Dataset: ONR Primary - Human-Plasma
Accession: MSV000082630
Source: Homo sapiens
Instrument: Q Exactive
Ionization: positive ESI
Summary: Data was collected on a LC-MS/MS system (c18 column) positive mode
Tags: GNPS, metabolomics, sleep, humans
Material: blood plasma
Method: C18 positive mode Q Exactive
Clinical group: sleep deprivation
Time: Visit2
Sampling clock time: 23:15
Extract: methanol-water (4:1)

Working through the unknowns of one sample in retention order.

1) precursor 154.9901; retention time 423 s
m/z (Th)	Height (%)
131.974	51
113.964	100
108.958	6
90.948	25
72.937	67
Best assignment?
Reads as inorganic or metal-containing ion.

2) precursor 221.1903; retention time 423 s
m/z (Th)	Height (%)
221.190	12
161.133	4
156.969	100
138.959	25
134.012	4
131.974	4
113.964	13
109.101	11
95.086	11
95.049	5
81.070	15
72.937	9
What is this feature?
Likely formula C15H24O ([M+H]+, ion C15H25O+). Much of the strong signal is not assigned to this ion.

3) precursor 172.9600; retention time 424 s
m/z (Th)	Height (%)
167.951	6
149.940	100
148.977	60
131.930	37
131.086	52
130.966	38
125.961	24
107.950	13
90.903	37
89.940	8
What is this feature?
Reads as inorganic or metal-containing ion.

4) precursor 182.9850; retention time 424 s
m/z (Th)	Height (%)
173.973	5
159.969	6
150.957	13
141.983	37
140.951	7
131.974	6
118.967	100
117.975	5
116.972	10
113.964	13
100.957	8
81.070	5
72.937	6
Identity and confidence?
Reads as inorganic or metal-containing ion.

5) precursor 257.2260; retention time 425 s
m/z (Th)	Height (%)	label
257.227	100	precursor
234.248	7
201.163	30	C15H21+ (C4H8 lost)
187.148	9	C14H19+ (C5H10 lost)
173.133	7	C13H17+ (C6H12 lost)
163.149	8	C12H19+ (C7H10 lost)
145.101	7	C11H13+
140.068	37
131.085	6	C10H11+
119.086	9	C9H11+
109.102	7	C8H13+
107.085	12	C8H11+
77.056	6
Which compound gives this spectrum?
Tentative composition C19H29+.

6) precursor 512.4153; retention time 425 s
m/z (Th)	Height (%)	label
435.035	5
285.220	4
177.112	9	C8H17O4+
168.057	5
133.086	52	C6H13O3+
89.060	100	C4H9O2+
85.101	19	C6H13+
80.948	8
71.086	27	C5H11+
59.050	5	C3H7O+
57.070	24	C4H9+
What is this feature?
[M+NH4]+ of C26H54O8; probably Dodecylheptaglycol, CCCCCCCCCCCCOCCOCCOCCOCCOCCOCCOCCO or a near isomer. Likely class: Organooxygen compounds.
Ranked candidates for C26H54O8 [M+NH4]+: 72% Dodecylheptaglycol, CCCCCCCCCCCCOCCOCCOCCOCCOCCOCCOCCO; 28% other

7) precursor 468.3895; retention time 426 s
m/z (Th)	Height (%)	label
451.363	5	C24H51O7+ (NH3 lost)
343.222	19
283.176	5
234.823	5
177.113	6
133.086	30
89.060	100
85.101	25	C6H13+
80.948	4
73.065	4	C4H9O+
71.086	25	C5H11+
57.070	20	C4H9+
Annotation?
Tentatively Hexaethylene glycol monododecyl ether, CCCCCCCCCCCCOCCOCCOCCOCCOCCOCCO or a related isomer (C24H50O7, [M+NH4]+). Likely class: Organooxygen compounds.
Ranked candidates for C24H50O7 [M+NH4]+: 54% Hexaethylene glycol monododecyl ether, CCCCCCCCCCCCOCCOCCOCCOCCOCCOCCO; 46% other

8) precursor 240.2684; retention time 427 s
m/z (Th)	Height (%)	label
240.268	100	precursor
200.201	37
138.881	6
97.101	12	C7H13+
93.078	6
90.111	5
83.086	11	C6H11+
69.070	25	C5H9+
66.899	5
57.070	11	C4H9+
55.055	12	C4H7+
Identity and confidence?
Ion formula C16H34N+; adduct and structure open.

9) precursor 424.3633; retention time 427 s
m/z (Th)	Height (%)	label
407.337	8	C22H47O6+ (NH3 lost)
239.148	11	C10H23O6+
233.809	5
220.079	5
186.833	5
177.112	5
133.086	36
112.093	5
89.060	100
85.101	12	C6H13+
73.064	4	C4H9O+
71.086	26	C5H11+
57.070	26	C4H9+
What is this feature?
Tentatively Laureth-5, CCCCCCCCCCCCOCCOCCOCCOCCOCCO or a related isomer (C22H46O6, [M+NH4]+). Likely class: Organooxygen compounds.
Ranked candidates for C22H46O6 [M+NH4]+: 68% Laureth-5, CCCCCCCCCCCCOCCOCCOCCOCCOCCO; 7% CCCCCC(C)CCCCCOCCOCCOCCOCCOCCO; 6% CCCCCCCCC(C)CCOCCOCCOCCOCCOCCO; 3% CCCCCCC(C)CCCCOCCOCCOCCOCCOCCO; 16% other

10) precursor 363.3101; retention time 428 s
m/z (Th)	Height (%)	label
322.243	7
321.240	15
250.298	4
195.122	6	C8H19O5+
151.097	5	C6H15O4+
133.086	26
121.101	4	C9H13+
95.085	5	C7H11+
89.060	100
85.101	8	C6H13+
81.070	4	C6H9+
71.086	20	C5H11+
57.070	35	C4H9+
What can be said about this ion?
[M+H]+ of C20H42O5; probably 3,6,9,12-Tetraoxatetracosan-1-ol, CCCCCCCCCCCCOCCOCCOCCOCCO or a near isomer. Likely class: Organooxygen compounds.
Ranked candidates for C20H42O5 [M+H]+: 88% 3,6,9,12-Tetraoxatetracosan-1-ol, CCCCCCCCCCCCOCCOCCOCCOCCO; 12% other

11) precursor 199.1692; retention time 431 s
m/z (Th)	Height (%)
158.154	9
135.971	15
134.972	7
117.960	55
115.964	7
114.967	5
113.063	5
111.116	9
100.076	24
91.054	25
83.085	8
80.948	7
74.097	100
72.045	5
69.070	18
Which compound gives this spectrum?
Likely formula C12H22O2 ([M+H]+, ion C12H23O2+). Much of the strong signal is not assigned to this ion.

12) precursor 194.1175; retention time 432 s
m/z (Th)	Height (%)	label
194.117	100	precursor
148.977	7
135.044	63	C8H7O2+ (C3H9N lost)
130.989	8
130.977	3
130.966	3
129.979	10
112.978	4
112.967	6
111.984	3
111.968	20
107.049	3	C7H7O+ (C4H9NO lost)
71.952	17
71.940	3
70.942	4
58.066	19	C3H8N+
Which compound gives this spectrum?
[M]+ of C11H16NO2; best candidate, uncertain: (4-carboxyphenyl)methyl-trimethylazanium, C[N+](C)(C)Cc1ccc(C(=O)O)cc1.
Ranked candidates for C11H16NO2 [M]+: 53% (4-carboxyphenyl)methyl-trimethylazanium, C[N+](C)(C)Cc1ccc(C(=O)O)cc1; 47% other

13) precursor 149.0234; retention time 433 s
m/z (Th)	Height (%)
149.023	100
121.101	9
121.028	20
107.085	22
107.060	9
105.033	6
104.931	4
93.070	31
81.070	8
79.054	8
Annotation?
Ion formula C8H5O3+; adduct and structure open.

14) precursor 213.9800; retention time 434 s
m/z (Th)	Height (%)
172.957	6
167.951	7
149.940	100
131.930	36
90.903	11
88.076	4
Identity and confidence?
Reads as inorganic or metal-containing ion.

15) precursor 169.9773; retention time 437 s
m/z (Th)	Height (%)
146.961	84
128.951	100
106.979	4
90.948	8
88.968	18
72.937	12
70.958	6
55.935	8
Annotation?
Reads as inorganic or metal-containing ion.
